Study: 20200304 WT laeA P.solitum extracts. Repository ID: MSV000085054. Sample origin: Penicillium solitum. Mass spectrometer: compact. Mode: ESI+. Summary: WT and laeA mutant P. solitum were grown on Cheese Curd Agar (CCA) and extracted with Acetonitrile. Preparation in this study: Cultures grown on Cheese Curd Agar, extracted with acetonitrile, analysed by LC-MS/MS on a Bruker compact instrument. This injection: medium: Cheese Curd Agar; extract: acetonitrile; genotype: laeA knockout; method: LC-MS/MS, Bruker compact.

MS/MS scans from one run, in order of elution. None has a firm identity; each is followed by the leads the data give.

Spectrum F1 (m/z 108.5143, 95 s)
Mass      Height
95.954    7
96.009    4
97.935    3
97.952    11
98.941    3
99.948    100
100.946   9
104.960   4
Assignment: Reads as inorganic or metal-containing ion. Confidence 0.80.

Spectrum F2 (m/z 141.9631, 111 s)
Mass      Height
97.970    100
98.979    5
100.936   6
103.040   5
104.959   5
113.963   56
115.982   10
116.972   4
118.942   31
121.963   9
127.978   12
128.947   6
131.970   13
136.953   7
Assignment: Reads as inorganic or metal-containing ion. Confidence 0.80.

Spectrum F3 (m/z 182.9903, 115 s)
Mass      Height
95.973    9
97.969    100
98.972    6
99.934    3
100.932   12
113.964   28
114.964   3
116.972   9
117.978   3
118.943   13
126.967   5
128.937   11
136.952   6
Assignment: Reads as inorganic or metal-containing ion. Confidence 0.80.

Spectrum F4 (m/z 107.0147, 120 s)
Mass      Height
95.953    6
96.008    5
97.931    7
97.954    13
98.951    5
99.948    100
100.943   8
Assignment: Reads as inorganic or metal-containing ion. Confidence 0.80.

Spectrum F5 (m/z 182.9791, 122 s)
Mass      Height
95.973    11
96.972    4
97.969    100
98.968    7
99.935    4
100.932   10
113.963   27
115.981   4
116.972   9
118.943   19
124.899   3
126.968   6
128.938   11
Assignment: Reads as inorganic or metal-containing ion. Confidence 0.80.

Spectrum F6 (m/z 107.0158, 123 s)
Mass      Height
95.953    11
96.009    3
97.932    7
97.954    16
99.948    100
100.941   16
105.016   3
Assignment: Reads as inorganic or metal-containing ion. Confidence 0.80.

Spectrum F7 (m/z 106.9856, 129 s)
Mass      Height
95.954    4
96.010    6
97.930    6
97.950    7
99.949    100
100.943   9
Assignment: Reads as inorganic or metal-containing ion. Confidence 0.80.

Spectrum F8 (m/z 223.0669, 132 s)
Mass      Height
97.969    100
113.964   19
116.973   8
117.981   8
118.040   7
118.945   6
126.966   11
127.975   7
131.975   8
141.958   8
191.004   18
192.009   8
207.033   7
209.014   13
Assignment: Likely iron adduct ion: FeC10H17NO+. Confidence 0.80.

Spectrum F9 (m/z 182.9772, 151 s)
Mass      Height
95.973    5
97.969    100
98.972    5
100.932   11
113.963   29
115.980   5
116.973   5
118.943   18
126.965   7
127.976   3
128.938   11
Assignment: Reads as inorganic or metal-containing ion. Confidence 0.80.

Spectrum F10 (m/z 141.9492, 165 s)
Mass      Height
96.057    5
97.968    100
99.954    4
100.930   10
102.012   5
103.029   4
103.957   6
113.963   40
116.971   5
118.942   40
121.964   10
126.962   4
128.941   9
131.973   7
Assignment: Reads as inorganic or metal-containing ion. Confidence 0.80.

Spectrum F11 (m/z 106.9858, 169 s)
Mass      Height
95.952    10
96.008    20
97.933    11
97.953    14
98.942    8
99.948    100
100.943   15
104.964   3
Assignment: Reads as inorganic or metal-containing ion. Confidence 0.80.

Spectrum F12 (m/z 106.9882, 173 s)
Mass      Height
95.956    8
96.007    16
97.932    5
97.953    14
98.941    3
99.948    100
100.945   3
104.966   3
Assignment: Reads as inorganic or metal-containing ion. Confidence 0.80.

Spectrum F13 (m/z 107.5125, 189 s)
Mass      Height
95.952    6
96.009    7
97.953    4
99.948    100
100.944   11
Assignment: Reads as inorganic or metal-containing ion. Confidence 0.80.

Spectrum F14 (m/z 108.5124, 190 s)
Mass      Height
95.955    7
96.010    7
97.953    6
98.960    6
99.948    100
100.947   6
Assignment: Reads as inorganic or metal-containing ion. Confidence 0.80.

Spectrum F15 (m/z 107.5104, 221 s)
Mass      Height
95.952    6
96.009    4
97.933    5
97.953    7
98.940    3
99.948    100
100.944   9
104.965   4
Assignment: Reads as inorganic or metal-containing ion. Confidence 0.80.

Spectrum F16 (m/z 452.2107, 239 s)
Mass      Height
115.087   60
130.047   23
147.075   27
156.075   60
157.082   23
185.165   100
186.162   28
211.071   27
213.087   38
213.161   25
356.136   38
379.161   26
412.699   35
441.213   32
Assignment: Best ion formula, uncertain: C23H34NO6S+. The call may need more than this one scan. Much of the strong signal is not assigned to this ion.

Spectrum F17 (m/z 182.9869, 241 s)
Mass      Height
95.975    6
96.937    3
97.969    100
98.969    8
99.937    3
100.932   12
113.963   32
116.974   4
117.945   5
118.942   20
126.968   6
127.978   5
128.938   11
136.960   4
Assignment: Reads as inorganic or metal-containing ion. Confidence 0.80.

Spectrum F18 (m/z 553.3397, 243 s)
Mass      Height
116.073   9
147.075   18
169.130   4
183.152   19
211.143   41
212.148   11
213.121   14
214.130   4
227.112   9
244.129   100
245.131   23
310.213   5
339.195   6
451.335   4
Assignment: Ion C26H45N6O7+, likely [M+H]+ of C26H44N6O7; structure open. A better scan would help confirm this. Confidence 0.75.
Candidates for C26H44N6O7 [M+H]+, with the chance of each: 0.35 CC(C)CC(N)C(=O)N1CCCC1C(=O)NC(C(=O)N1CCCC1C(=O)NC(CCC(N)=O)C(=O)O)C(C)C | 0.03 CCC(C)C(N)C(=O)N1CCCC1C(=O)NC(C(=O)N1CCCC1C(=O)NC(CCC(N)=O)C(=O)O)C(C)C (in silico) | 0.62 something else
Annotated peaks: 147.075 C5H11N2O3+ | 211.143 C11H19N2O2+ | 213.121 C5H17N4O5+ | 214.130 C8H16N5O2+ | 244.129 C10H18N3O4+ | 451.335 C23H43N6O3+

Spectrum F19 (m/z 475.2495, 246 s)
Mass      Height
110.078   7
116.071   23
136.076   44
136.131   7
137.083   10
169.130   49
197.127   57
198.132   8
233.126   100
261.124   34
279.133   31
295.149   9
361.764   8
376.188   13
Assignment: Ion C24H35N4O6+, likely [M+H]+ of C24H34N4O6; structure open. A better scan would help confirm this. Confidence 0.93.
Candidates for C24H34N4O6 [M+H]+, with the chance of each: 0.20 CC(C)C(N)C(=O)N1CCCC1C(=O)NC(Cc1ccc(O)cc1)C(=O)N1CCCC1C(=O)O (in silico) | 0.80 something else
Annotated peaks: 116.071 C5H10NO2+ | 136.076 C8H10NO+ | 197.127 C10H17N2O2+ | 261.124 C14H17N2O3+ | 376.188 C19H26N3O5+ (C5H9NO lost)

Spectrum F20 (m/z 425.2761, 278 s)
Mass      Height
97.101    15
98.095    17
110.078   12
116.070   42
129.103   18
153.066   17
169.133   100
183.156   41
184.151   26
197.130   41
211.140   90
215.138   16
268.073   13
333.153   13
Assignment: Ion C21H37N4O5+, likely [M+H]+ of C21H36N4O5; structure open. A better scan would help confirm this. Confidence 0.87.
Candidates for C21H36N4O5 [M+H]+, with the chance of each: 0.12 CC(C)CC(N)C(=O)N1CCCC1C(=O)NC(C(=O)N1CCCC1C(=O)O)C(C)C (in silico) | 0.04 CCC(C)C(N)C(=O)N1CCCC1C(=O)NC(C(=O)N1CCCC1C(=O)O)C(C)C (in silico) | 0.84 something else
Annotated peaks: 97.101 C7H13+ | 98.095 C6H12N+ | 116.070 C5H10NO2+ | 129.103 C6H13N2O+ | 153.066 C7H9N2O2+ | 169.133 C9H17N2O+ | 197.130 C10H17N2O2+ | 211.140 C6H19N4O4+ | 215.138 C10H19N2O3+

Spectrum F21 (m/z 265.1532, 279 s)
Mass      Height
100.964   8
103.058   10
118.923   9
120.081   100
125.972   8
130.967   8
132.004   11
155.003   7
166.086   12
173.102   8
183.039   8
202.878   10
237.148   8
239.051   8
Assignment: Tentatively Phenylalanylvaline, CC(C)C(NC(=O)C(N)Cc1ccccc1)C(=O)O or a related isomer (C14H20N2O3, [M+H]+). A better scan would help confirm this. Confidence 0.54.
Candidates for C14H20N2O3 [M+H]+, with the chance of each: 0.10 Phenylalanylvaline, CC(C)C(NC(=O)C(N)Cc1ccccc1)C(=O)O | 0.90 something else
Annotated peaks: 120.081 C8H10N+ | 166.086 C9H12NO2+ (C5H9NO lost)

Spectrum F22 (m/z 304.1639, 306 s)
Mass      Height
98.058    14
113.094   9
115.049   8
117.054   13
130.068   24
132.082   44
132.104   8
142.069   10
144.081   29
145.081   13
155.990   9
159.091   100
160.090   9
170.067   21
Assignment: Tentatively tryptophylvaline, CC(C)C(NC(=O)C(N)Cc1c[nH]c2ccccc12)C(=O)O or a related isomer (C16H21N3O3, [M+H]+). A better scan would help confirm this. Confidence 0.61.
Candidates for C16H21N3O3 [M+H]+, with the chance of each: 0.61 tryptophylvaline, CC(C)C(NC(=O)C(N)Cc1c[nH]c2ccccc12)C(=O)O | 0.39 something else
Annotated peaks: 98.058 C5H8NO+ | 115.049 C4H7N2O2+ | 117.054 C5H9O3+ | 132.082 C9H10N+ | 144.081 C10H10N+ | 159.091 C10H11N2+

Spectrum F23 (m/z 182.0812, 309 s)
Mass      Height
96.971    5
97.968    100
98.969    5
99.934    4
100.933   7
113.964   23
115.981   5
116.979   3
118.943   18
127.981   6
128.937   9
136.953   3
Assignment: Reads as inorganic or metal-containing ion. A better scan would help confirm this. Confidence 0.58.

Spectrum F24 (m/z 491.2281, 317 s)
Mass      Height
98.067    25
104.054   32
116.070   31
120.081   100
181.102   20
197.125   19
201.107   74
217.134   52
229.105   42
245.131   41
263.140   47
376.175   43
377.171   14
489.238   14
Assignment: Best ion formula, uncertain: C24H35N4O5S+. Confidence 0.58.
Candidates for C24H34N4O5S [M+H]+, with the chance of each: 0.10 CSCCC(N)C(=O)N1CCCC1C(=O)NC(Cc1ccccc1)C(=O)N1CCCC1C(=O)O (in silico) | 0.90 something else
Annotated peaks: 104.054 C4H10NS+ | 116.070 C5H10NO2+ | 120.081 C8H10N+ | 197.125 C5H17N4O4+ | 201.107 C9H17N2OS+ | 217.134 C13H17N2O+ | 377.171 C23H25N2OS+

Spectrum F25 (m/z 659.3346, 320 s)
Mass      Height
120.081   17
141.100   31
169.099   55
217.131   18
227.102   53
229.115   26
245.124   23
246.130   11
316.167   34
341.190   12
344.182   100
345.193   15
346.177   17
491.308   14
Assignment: Ion C32H47N6O9+, likely [M+H]+ of C32H46N6O9; structure open. Likely class: Carboxylic acids and derivatives. A better scan would help confirm this. Confidence 0.93.
Candidates for C32H46N6O9 [M+H]+, with the chance of each: 0.21 CC(N)C(=O)N1CCCC1C(=O)NC(Cc1ccccc1)C(=O)N1CCCC1C(=O)NC(CCC(=O)O)C(=O)NC(C(=O)O)C(C)C (in silico) | 0.79 something else
Annotated peaks: 120.081 C8H10N+ | 169.099 C8H13N2O2+ | 217.131 C8H17N4O3+ | 229.115 C5H17N4O6+ | 245.124 C9H17N4O4+ | 246.130 C18H16N+

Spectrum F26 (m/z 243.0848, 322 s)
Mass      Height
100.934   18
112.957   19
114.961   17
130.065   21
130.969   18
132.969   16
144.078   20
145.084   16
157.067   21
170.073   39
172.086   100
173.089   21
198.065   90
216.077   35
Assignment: Tentatively lumichrome, Cc1cc2nc3[nH]c(=O)[nH]c(=O)c3nc2cc1C (C12H10N4O2, [M+H]+).

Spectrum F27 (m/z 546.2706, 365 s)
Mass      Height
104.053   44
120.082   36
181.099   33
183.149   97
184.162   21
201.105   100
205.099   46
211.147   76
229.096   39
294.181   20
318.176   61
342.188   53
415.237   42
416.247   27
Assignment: Ion C27H40N5O5S+, likely [M+H]+ of C27H39N5O5S; structure open. A better scan would help confirm this. Confidence 0.79.
Candidates for C27H39N5O5S [M+H]+, with the chance of each: 0.10 CSCCC(N)C(=O)N1CCCC1C(=O)NC(CC(C)C)C(=O)NC(Cc1c[nH]c2ccccc12)C(=O)O (in silico) | 0.05 CCC(C)C(NC(=O)C1CCCN1C(=O)C(N)CCSC)C(=O)NC(Cc1c[nH]c2ccccc12)C(=O)O (in silico) | 0.85 something else
Annotated peaks: 104.053 C4H10NS+ | 120.082 C8H10N+ | 183.149 C10H19N2O+ | 201.105 C9H17N2OS+ | 211.147 C16H19+

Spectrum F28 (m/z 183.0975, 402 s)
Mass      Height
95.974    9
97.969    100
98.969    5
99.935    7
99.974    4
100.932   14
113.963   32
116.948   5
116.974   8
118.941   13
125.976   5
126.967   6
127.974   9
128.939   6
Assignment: Reads as inorganic or metal-containing ion. Confidence 0.80.

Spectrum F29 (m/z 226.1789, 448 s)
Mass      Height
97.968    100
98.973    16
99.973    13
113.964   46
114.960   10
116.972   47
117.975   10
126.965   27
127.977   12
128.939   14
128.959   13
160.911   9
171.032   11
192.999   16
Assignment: Best ion formula, uncertain: C13H24NO2+. This ion alone may not settle the call. Much of the strong signal is not assigned to this ion.
